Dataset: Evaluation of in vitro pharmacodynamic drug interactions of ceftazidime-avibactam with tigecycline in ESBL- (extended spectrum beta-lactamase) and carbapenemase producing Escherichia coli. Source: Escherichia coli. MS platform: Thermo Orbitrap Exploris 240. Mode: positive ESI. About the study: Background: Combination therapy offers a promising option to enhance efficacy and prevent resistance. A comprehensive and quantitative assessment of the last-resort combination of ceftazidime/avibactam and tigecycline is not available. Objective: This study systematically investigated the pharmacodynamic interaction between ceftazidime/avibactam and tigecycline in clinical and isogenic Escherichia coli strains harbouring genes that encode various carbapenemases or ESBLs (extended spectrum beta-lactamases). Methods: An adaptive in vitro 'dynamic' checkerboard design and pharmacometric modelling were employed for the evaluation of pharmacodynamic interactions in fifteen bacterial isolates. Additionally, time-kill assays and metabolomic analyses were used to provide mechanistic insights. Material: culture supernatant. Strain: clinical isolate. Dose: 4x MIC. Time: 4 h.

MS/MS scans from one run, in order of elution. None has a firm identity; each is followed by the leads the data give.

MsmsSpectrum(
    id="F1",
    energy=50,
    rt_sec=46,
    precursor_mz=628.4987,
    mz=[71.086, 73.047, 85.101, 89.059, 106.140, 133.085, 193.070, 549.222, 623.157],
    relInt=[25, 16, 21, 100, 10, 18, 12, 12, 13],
    assignment=["C5H11+", "", "C6H13+", "C4H9O2+", "", "C6H13O3+", "C7H13O6+", "", ""]
)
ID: C32H70NO10+; most likely C32H66O10 as [M+NH4]+. No structure assigned. Likely class: Organooxygen compounds.
Ranked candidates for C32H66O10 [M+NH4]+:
- 0.48 CCCCCCCCCCCCCCOCCOCCOCCOCCOCCOCCOCCOCCOCCO
- 0.12 CCCCCCCCCCCCOCCOCCOCCOCCOCCOCCOCCOCCOCCOCC
- 0.03 CCCCCCCCCCCCOCC(C)OCC(C)OCCOCCOCCOCCOCCOCCOCCO
- 0.37 none of these

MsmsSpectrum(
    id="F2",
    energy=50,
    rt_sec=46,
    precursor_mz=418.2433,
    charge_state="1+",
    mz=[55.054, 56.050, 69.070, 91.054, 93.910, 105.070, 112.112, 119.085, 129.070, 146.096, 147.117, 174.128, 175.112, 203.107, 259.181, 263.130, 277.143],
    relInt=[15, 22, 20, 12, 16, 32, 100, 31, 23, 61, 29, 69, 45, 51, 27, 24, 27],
    assignment=["C4H7+", "", "C5H9+", "C7H7+", "", "C8H9+", "", "C9H11+", "C10H9+", "", "C11H15+", "C12H16N+", "C12H15O+", "C13H15O2+", "", "", ""]
)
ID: Tentative composition C20H36NO8+. This scan alone may not settle the call.

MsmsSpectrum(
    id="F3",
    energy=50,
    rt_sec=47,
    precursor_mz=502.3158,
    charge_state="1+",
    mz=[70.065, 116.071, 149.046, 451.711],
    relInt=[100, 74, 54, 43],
    assignment=["C4H8N+", "C5H10NO2+", "", ""]
)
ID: Tentative composition C29H44NO6+. This scan alone may not settle the call.

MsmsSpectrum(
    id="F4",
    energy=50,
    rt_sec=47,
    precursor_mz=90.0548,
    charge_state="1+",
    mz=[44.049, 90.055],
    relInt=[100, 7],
    assignment=["C2H6N+ loss of CH2O2", "precursor"]
)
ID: Ion formula C3H8NO2+; adduct and structure open. Likely class: Carboxylic acids and derivatives. May be an in-source fragment.

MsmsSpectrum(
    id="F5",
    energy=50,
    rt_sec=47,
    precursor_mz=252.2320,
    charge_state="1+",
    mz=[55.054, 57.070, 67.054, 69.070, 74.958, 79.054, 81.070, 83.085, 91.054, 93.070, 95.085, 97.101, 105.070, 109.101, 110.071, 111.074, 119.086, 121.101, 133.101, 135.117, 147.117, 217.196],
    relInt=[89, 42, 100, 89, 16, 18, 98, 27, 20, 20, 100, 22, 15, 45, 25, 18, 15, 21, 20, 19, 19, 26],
    assignment=["C4H7+", "C4H9+", "C5H7+", "C5H9+", "", "C6H7+", "C6H9+", "C6H11+", "C7H7+", "C7H9+", "C7H11+", "C7H13+", "C8H9+", "C8H13+", "", "", "C9H11+", "C9H13+", "C10H13+", "C10H15+", "", "C16H25+ loss of H2O + NH3"]
)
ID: A weak lead: FA 16:2 amide, C16H29NO, [M+H]+.

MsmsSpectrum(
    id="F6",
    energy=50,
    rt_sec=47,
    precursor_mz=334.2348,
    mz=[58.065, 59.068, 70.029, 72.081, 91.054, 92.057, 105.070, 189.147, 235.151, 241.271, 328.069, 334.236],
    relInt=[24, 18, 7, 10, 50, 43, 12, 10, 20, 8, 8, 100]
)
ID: Tentative composition C18H33NNaO3+.

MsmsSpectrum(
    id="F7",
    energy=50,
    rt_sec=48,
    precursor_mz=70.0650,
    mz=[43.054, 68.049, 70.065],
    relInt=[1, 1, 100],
    assignment=["C3H7+ loss of HCN", "", "precursor"]
)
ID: Ion formula C4H8N+; adduct and structure open. May be an in-source fragment.

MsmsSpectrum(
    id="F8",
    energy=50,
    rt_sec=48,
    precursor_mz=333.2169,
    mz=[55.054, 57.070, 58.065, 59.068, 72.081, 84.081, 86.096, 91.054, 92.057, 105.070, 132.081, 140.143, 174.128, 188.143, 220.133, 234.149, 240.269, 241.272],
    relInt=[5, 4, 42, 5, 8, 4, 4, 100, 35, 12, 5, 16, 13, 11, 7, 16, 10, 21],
    assignment=["C4H7+", "C4H9+", "C3H8N+", "", "C4H10N+", "C5H10N+", "C5H12N+", "C7H7+", "", "C8H9+", "C9H10N+", "C9H18N+", "C12H16N+", "C13H18N+", "C13H18NO2+", "C14H20NO2+ loss of C5H9NO", "", ""]
)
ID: Tentative composition C19H29N2O3+. The spectrum may be mixed.
